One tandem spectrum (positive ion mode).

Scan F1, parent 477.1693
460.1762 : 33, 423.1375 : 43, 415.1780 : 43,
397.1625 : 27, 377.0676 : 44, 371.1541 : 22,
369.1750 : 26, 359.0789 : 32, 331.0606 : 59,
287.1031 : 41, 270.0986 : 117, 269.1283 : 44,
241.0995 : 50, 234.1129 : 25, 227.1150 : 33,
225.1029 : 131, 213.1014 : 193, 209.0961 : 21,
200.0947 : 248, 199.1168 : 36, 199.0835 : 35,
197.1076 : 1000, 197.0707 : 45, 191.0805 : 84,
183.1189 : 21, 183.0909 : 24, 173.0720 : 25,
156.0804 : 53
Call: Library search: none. Candidate ion formulas, none certain: C23H29N2O7S+ (score 0.14, explains 90%). Fragments with one fitting formula: 156.0804 C11H10N+. Retention 6.2 min.

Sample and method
Sample origin: Penicillium atrosanguineum
Instrument: 6545 Q-TOF LC/MS
Study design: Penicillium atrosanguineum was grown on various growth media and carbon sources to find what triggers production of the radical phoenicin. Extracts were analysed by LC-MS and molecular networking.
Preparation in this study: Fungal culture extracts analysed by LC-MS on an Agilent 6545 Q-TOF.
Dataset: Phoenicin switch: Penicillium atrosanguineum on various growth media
